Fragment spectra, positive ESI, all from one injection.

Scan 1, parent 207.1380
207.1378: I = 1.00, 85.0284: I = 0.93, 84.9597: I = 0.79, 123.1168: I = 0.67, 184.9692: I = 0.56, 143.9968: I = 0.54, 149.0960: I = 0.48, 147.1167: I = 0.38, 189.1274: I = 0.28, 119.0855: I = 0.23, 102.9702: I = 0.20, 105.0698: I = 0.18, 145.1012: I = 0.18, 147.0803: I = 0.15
Ion C13H19O2+, likely [M+H]+ of C13H18O2; structure open. Elutes at 144 s.
Fragment ions: 85.0284 = C4H5O2+; 105.0698 = C8H9+; 119.0855 = C9H11+ (loss of C4H8O2); 123.1168 = C9H15+ (loss of C4H4O2); 145.1012 = C11H13+ (loss of C2H6O2); 147.0803 = C10H11O+ (loss of C3H8O); 147.1167 = C11H15+ (loss of C2H4O2); 149.0960 = C10H13O+ (loss of C3H6O); 189.1274 = C13H17O+ (loss of H2O); 207.1378 = C13H19O2+ (precursor)

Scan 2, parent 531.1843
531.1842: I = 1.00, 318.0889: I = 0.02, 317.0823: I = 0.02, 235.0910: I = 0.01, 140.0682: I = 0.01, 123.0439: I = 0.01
Best ion formula, uncertain: C25H32NaO11+. A better scan would help confirm this. Elutes at 145 s.

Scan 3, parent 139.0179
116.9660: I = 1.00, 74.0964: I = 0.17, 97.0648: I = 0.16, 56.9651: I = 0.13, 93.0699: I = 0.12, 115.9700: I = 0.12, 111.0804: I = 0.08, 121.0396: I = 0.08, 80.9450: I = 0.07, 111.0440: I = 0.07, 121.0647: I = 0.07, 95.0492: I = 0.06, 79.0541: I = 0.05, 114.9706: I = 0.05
Unknown. Elutes at 146 s.

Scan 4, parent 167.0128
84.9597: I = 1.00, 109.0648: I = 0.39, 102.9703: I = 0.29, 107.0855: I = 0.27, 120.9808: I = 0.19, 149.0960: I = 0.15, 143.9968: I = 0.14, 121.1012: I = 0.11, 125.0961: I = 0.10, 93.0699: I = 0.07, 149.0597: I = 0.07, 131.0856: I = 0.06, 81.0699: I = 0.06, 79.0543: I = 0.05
Reads as calcium adduct ion (CaC5H7N2O2+). Elutes at 147 s.

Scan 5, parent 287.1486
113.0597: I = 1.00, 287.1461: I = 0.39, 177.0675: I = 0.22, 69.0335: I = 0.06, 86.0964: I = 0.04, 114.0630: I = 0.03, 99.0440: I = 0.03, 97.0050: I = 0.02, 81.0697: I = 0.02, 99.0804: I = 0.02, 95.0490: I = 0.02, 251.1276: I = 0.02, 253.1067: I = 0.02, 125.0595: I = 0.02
[M+H]+ of C14H22O6; best candidate, uncertain: C=C(C)C(=O)OCCOCCOCCOC(=O)C(=C)C. Elutes at 147 s.
Possible structures for C14H22O6 [M+H]+ (probability): C=C(C)C(=O)OCCOCCOCCOC(=O)C(=C)C (55%); something else (45%)
Fragment ions: 69.0335 = C4H5O+; 113.0597 = C6H9O2+; 287.1461 = C14H23O6+ (precursor)

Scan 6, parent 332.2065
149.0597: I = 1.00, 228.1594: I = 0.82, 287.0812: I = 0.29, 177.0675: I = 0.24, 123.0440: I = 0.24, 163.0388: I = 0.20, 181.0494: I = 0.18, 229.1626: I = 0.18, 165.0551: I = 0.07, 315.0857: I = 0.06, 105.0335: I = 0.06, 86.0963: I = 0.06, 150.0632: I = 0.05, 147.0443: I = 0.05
Best ion formula, uncertain: C16H30NO6+. A better scan would help confirm this. Elutes at 147 s.
Fragment ions: 105.0335 = C7H5O+; 123.0440 = C7H7O2+; 147.0443 = C9H7O2+; 149.0597 = C9H9O2+; 163.0388 = C9H7O3+; 165.0551 = C9H9O3+; 181.0494 = C9H9O4+; 228.1594 = C12H22NO3+

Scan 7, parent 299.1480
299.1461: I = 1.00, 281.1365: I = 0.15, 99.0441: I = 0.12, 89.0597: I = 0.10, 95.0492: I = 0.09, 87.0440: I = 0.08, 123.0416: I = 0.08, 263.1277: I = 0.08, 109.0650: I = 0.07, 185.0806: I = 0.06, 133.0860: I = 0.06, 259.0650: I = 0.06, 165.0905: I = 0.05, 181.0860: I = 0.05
Losses from the precursor: H2O to 281.1365, 2 H2O to 263.1277. Small ions: 133.0860 C6H13O3+, 109.0650 C7H9O+, 99.0441 C5H7O2+, 95.0492 C6H7O+, 89.0597 C4H9O2+, 87.0440 C4H7O2+. Often a marker: 133.0860 (polyethylene glycol unit), 89.0597 (polyethylene glycol unit); isomers are possible. Elutes at 148 s.

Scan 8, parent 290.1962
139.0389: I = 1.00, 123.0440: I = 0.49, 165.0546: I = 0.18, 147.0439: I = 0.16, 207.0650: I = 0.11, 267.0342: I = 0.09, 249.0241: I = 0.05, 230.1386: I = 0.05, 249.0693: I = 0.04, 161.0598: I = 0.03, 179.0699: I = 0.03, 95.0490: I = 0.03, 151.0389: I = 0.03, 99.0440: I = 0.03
Best ion formula, uncertain: C14H28NO5+. This ion alone may not settle the call. Elutes at 148 s.
Fragment ions: 123.0440 = C7H7O2+; 139.0389 = C7H7O3+; 147.0439 = C9H7O2+; 230.1386 = C11H20NO4+ (loss of C3H8O)

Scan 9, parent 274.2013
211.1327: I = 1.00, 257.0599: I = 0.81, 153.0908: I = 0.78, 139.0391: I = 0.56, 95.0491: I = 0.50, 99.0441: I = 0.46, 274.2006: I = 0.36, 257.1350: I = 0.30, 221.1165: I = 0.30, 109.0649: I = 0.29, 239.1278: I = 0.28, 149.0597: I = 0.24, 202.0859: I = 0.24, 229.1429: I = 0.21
Ion C14H28NO4+, likely [M+NH4]+ of C14H24O4; structure open. A better scan would help confirm this. Elutes at 149 s.
Fragment ions: 95.0491 = C6H7O+; 99.0441 = C5H7O2+; 109.0649 = C7H9O+; 139.0391 = C7H7O3+; 149.0597 = C9H9O2+; 211.1327 = C12H19O3+ (loss of C2H9NO); 229.1429 = C12H21O4+ (loss of C2H7N); 274.2006 = C14H28NO4+ (precursor)

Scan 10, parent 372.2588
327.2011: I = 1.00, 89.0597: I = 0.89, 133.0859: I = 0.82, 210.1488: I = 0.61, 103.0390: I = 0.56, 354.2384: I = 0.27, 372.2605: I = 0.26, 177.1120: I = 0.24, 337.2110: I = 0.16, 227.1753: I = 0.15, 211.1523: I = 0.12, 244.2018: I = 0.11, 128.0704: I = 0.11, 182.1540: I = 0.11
Ion C16H38NO8+, likely [M+NH4]+ of C16H34O8; structure open. Likely class: Organooxygen compounds. A better scan would help confirm this. Elutes at 151 s.
Possible structures for C16H34O8 [M+NH4]+ (probability): CCOCCOCCOCCOCCOCCOCCOCCO (29%); something else (71%)
Fragment ions: 89.0597 = C4H9O2+; 103.0390 = C4H7O3+; 133.0859 = C6H13O3+; 177.1120 = C8H17O4+; 182.1540 = C11H20NO+; 327.2011 = C14H31O8+ (loss of C2H7N); 372.2605 = C16H38NO8+ (precursor)

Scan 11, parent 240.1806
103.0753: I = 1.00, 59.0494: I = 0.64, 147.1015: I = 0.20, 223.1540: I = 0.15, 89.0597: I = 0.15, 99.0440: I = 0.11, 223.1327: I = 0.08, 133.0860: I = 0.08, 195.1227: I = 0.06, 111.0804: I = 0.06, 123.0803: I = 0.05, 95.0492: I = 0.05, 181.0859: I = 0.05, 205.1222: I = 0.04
Likely Tetraglyme, COCCOCCOCCOCCOC (C10H22O5, [M+NH4]+). Elutes at 154 s.
Possible structures for C10H22O5 [M+NH4]+ (probability): Tetraglyme, COCCOCCOCCOCCOC (79%); something else (21%)
Fragment ions: 59.0494 = C3H7O+; 89.0597 = C4H9O2+ from *COCCOC; 95.0492 = C6H7O+; 99.0440 = C5H7O2+; 103.0753 = C5H11O2+ from *CCOCCOC; 111.0804 = C7H11O+; 123.0803 = C8H11O+; 147.1015 = C7H15O3+ from *CCOCCOCCOC; 195.1227 = C8H19O5+ (loss of C2H7N); 223.1540 = C10H23O5+ (loss of NH3)

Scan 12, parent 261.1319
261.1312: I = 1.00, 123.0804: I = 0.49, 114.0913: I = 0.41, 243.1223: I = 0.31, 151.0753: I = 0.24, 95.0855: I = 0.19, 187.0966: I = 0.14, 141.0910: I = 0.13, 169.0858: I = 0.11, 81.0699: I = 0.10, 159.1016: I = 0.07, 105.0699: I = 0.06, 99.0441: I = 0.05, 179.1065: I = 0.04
Tentative formulas, best first: C11H18N4NaO2+ (score 0.16, explains 85%). Losses from the precursor: H2O to 243.1223. Small ions: 159.1016 C8H15O3+, 141.0910 C8H13O2+, 123.0804 C8H11O+, 114.0913 C6H12NO+, 105.0699 C8H9+, 99.0441 C5H7O2+, 95.0855 C7H11+, 81.0699 C6H9+. Elutes at 155 s.

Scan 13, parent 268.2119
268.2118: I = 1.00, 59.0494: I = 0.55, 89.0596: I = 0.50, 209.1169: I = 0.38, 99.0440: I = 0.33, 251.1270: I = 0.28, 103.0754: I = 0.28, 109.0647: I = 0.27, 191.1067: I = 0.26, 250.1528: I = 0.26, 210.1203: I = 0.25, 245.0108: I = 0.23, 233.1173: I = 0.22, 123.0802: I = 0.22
Small ions: 59.0494 C3H7O+. Elutes at 155 s.

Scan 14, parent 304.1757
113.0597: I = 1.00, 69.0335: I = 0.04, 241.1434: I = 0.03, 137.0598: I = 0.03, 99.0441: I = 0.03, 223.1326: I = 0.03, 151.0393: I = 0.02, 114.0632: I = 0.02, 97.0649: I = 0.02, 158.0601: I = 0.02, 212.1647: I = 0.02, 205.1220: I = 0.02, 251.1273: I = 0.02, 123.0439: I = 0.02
Likely C=C(C)C(=O)OCCOCCOCCOC(=O)C(=C)C (C14H22O6, [M+NH4]+). Elutes at 156 s.
Possible structures for C14H22O6 [M+NH4]+ (probability): C=C(C)C(=O)OCCOCCOCCOC(=O)C(=C)C (73%); something else (27%)
Fragment ions: 113.0597 = C6H9O2+ from *CCOC(=O)C(=C)C

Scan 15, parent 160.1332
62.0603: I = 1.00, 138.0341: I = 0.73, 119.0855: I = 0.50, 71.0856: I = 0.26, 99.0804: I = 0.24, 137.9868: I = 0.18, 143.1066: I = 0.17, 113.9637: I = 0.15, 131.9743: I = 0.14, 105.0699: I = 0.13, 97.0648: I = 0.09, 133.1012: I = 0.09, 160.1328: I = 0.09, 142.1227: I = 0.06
The ion is C8H18NO2+. Some main peaks are unassigned, so the spectrum may be mixed. Elutes at 156 s.

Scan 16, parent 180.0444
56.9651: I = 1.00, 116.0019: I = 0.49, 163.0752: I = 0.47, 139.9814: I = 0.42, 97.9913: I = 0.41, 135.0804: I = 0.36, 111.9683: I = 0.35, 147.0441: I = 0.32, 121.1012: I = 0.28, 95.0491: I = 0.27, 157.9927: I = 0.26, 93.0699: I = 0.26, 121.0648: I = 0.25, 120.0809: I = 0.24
Unassigned. Elutes at 157 s.

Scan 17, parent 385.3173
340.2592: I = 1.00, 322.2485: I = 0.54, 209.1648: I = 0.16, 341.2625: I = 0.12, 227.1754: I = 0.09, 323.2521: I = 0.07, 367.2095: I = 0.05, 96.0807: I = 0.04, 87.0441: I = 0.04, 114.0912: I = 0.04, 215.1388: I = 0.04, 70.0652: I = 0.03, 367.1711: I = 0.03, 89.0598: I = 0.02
Tentative formulas, best first: C20H41N4O3+ (score 0.37, explains 75%). Losses from the precursor: C2H7N to 340.2592. Elutes at 158 s.

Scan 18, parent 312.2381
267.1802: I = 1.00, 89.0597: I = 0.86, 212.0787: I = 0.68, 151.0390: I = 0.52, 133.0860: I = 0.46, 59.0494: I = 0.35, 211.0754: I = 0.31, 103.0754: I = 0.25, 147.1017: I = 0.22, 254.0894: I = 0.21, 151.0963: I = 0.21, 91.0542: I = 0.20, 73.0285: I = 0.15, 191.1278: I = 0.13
Best ion formula, uncertain: C14H34NO6+. Elutes at 158 s.
Fragment ions: 59.0494 = C3H7O+; 73.0285 = C3H5O2+; 89.0597 = C4H9O2+; 91.0542 = C7H7+; 103.0754 = C5H11O2+; 133.0860 = C6H13O3+; 147.1017 = C7H15O3+; 151.0963 = C6H15O4+; 267.1802 = C12H27O6+ (loss of C2H7N)

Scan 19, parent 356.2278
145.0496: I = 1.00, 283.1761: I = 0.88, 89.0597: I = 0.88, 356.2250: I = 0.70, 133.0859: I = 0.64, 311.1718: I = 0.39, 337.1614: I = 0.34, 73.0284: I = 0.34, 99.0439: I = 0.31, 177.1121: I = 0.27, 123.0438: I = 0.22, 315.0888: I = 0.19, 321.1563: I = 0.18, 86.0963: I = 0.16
Ion C15H34NO8+, likely [M+NH4]+ of C15H30O8; structure open. Elutes at 158 s.
Possible structures for C15H30O8 [M+NH4]+ (probability): CCOC(=O)CCOCCOCCOCCOCCOCCO (11%); something else (89%)
Fragment ions: 73.0284 = C3H5O2+; 89.0597 = C4H9O2+; 99.0439 = C5H7O2+; 123.0438 = C7H7O2+; 133.0859 = C6H13O3+; 145.0496 = C6H9O4+; 177.1121 = C8H17O4+; 356.2250 = C15H34NO8+ (precursor)

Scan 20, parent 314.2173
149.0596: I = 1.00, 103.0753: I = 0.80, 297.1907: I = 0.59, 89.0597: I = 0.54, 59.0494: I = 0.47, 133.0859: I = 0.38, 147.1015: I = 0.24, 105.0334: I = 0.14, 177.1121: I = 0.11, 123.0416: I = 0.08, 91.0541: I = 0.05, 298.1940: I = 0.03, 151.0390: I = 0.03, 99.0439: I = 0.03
Likely hexaethylene glycol monomethyl ether, COCCOCCOCCOCCOCCOCCO (C13H28O7, [M+NH4]+). Likely class: Organooxygen compounds. Elutes at 161 s.
Possible structures for C13H28O7 [M+NH4]+ (probability): hexaethylene glycol monomethyl ether, COCCOCCOCCOCCOCCOCCO (72%); something else (28%)
Fragment ions: 59.0494 = C3H7O+; 89.0597 = C4H9O2+; 91.0541 = C7H7+; 103.0753 = C5H11O2+ from *CCOCCOC; 105.0334 = C7H5O+; 133.0859 = C6H13O3+; 147.1015 = C7H15O3+ from *CCOCCOCCOC; 149.0596 = C9H9O2+; 297.1907 = C13H29O7+ (loss of NH3)

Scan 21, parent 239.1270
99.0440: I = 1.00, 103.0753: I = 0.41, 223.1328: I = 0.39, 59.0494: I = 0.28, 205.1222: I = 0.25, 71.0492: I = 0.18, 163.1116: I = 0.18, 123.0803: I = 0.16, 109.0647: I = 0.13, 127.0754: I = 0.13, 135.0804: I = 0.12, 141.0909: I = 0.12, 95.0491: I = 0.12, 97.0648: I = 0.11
Ion C13H19O4+, likely [M+H]+ of C13H18O4; structure open. A better scan would help confirm this. Elutes at 161 s.
Fragment ions: 59.0494 = C3H7O+; 71.0492 = C4H7O+; 95.0491 = C6H7O+; 97.0648 = C6H9O+; 99.0440 = C5H7O2+; 103.0753 = C5H11O2+; 109.0647 = C7H9O+; 123.0803 = C8H11O+; 127.0754 = C7H11O2+; 135.0804 = C9H11O+; 141.0909 = C8H13O2+ (loss of C5H6O2); 163.1116 = C11H15O+ (loss of C2H4O3)

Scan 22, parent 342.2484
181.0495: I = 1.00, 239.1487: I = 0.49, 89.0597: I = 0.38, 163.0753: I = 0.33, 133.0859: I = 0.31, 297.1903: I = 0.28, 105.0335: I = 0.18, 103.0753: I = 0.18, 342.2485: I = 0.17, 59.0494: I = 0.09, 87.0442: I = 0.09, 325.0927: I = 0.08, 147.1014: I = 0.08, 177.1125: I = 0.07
Ion C15H36NO7+, likely [M+NH4]+ of C15H32O7; structure open. Elutes at 161 s.
Fragment ions: 59.0494 = C3H7O+; 87.0442 = C4H7O2+; 89.0597 = C4H9O2+; 103.0753 = C5H11O2+; 105.0335 = C7H5O+; 133.0859 = C6H13O3+; 147.1014 = C7H15O3+; 163.0753 = C10H11O2+; 177.1125 = C8H17O4+; 239.1487 = C10H23O6+; 297.1903 = C13H29O7+ (loss of C2H7N); 342.2485 = C15H36NO7+ (precursor)

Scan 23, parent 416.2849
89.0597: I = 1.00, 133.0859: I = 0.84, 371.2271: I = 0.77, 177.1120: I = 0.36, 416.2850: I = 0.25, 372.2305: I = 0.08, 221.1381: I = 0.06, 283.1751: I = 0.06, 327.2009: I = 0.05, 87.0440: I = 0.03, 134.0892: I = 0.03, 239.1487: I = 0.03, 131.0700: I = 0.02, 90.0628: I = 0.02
Ion C18H42NO9+, likely [M+NH4]+ of C18H38O9; structure open. Likely class: Organooxygen compounds. Elutes at 162 s.
Possible structures for C18H38O9 [M+NH4]+ (probability): 3,6,9,12,15,18,21,24-octaoxahexacosan-1-ol, CCOCCOCCOCCOCCOCCOCCOCCOCCO (41%); something else (59%)
Fragment ions: 89.0597 = C4H9O2+; 133.0859 = C6H13O3+; 177.1120 = C8H17O4+; 221.1381 = C10H21O5+; 283.1751 = C12H27O7+; 327.2009 = C14H31O8+ (loss of C4H11NO); 371.2271 = C16H35O9+ (loss of C2H7N); 416.2850 = C18H42NO9+ (precursor)

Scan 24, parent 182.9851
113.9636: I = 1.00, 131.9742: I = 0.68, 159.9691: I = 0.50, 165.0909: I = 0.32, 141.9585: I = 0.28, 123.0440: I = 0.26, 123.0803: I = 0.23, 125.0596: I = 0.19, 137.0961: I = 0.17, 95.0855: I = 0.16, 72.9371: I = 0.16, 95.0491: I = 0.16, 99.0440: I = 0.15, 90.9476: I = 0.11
Reads as iron adduct ion (FeC5H7N2O2+). Elutes at 163 s.

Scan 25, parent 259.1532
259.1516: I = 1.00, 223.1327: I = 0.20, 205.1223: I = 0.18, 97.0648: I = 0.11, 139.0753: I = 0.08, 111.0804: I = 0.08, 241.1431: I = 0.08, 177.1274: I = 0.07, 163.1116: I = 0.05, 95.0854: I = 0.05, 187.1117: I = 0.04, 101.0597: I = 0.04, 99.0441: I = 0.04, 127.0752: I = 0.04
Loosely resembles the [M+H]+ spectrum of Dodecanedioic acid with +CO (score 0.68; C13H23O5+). Tentative formulas, best first: C13H23O5+ (score 0.90, explains 100%). If right, neutral C13H22O5, [M+H]+. Under C13H23O5+: fragments: 241.1431 C13H21O4+, 223.1327 C13H19O3+, 205.1223 C13H17O2+, 187.1117 C13H15O+, 177.1274 C12H17O+, 163.1116 C11H15O+, 139.0753 C8H11O2+, 127.0752 C7H11O2+, 111.0804 C7H11O+, 101.0597 C5H9O2+, 99.0441 C5H7O2+, 97.0648 C6H9O+, 95.0854 C7H11+. Losses from the precursor: H2O to 241.1431, 2 H2O to 223.1327, 3 H2O to 205.1223. Elutes at 164 s.

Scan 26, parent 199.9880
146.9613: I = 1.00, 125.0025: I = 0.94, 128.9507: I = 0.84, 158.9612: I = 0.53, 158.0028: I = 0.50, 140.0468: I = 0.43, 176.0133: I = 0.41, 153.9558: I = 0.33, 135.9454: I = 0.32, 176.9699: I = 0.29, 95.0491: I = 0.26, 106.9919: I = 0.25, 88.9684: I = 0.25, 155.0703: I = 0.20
Reads as iron adduct ion (FeC5H8N2O3+). Elutes at 164 s.

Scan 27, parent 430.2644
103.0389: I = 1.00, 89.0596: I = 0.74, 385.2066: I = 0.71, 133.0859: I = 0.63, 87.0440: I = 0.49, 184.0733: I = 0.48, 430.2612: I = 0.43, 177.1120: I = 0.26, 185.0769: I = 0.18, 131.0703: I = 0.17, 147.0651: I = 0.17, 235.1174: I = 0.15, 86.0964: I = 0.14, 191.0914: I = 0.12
Tentative formulas, best first: C18H40NO10+ (score 0.47, explains 86%). Losses from the precursor: C2H7N to 385.2066. Small ions: 147.0651 C6H11O4+, 133.0859 C6H13O3+, 131.0703 C6H11O3+, 103.0389 C4H7O3+, 89.0596 C4H9O2+, 87.0440 C4H7O2+, 86.0964 C5H12N+. Often a marker: 133.0859 (polyethylene glycol unit), 89.0596 (polyethylene glycol unit); isomers are possible. Elutes at 164 s.

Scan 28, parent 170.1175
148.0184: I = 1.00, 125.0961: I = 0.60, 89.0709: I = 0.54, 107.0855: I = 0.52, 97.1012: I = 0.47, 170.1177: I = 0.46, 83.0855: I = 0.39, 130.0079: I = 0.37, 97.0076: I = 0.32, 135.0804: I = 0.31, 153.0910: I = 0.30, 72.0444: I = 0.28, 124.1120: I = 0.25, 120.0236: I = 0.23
The ion is C9H16NO2+. Elutes at 164 s.
Fragment ions: 72.0444 = C3H6NO+ (loss of C6H10O); 83.0855 = C6H11+ (loss of C3H5NO2); 97.1012 = C7H13+ (loss of C2H3NO2); 107.0855 = C8H11+ (loss of CH5NO2); 124.1120 = C8H14N+ (loss of CH2O2); 125.0961 = C8H13O+ (loss of CH3NO); 135.0804 = C9H11O+ (loss of H2O + NH3); 153.0910 = C9H13O2+ (loss of NH3); 170.1177 = C9H16NO2+ (precursor)

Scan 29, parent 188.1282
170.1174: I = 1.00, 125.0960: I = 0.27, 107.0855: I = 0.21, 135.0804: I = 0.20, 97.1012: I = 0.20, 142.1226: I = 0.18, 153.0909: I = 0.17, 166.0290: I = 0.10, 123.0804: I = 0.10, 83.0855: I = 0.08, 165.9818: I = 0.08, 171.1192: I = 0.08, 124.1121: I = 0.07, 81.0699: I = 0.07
[M+H]+ of C9H17NO3; best candidate, uncertain: 9-amino-9-oxononanoic acid, NC(=O)CCCCCCCC(=O)O. Likely class: Fatty Acyls. Elutes at 165 s.
Possible structures for C9H17NO3 [M+H]+ (probability): 9-amino-9-oxononanoic acid, NC(=O)CCCCCCCC(=O)O (50%); 8-amino-7-oxononanoic acid, CC(N)C(=O)CCCCCC(=O)O (7%); 8-amino-2-methyl-8-oxooctanoic acid, CC(CCCCCC(N)=O)C(=O)O (5%); something else (38%)
Fragment ions: 81.0699 = C6H9+; 83.0855 = C6H11+; 97.1012 = C7H13+ (loss of C2H5NO3); 107.0855 = C8H11+ (loss of CH7NO3); 123.0804 = C8H11O+ (loss of CH7NO2); 124.1121 = C8H14N+ (loss of CH2O2 + H2O); 125.0960 = C8H13O+ (loss of CH5NO2); 135.0804 = C9H11O+ (loss of 2 H2O + NH3); 142.1226 = C8H16NO+ (loss of CH2O2); 153.0909 = C9H13O2+ (loss of H2O + NH3); 170.1174 = C9H16NO2+ (loss of H2O)

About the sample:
Source given for the study: built environment
Acquired on: Q Exactive
Preparation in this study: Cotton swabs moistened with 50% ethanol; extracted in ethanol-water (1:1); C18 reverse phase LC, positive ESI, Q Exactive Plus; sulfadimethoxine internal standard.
Material: linoleum surface swab
Setting: research building
Method: C18 positive ESI Q Exactive Plus
Extract: 50% ethanol
Surface location: floor_office
Data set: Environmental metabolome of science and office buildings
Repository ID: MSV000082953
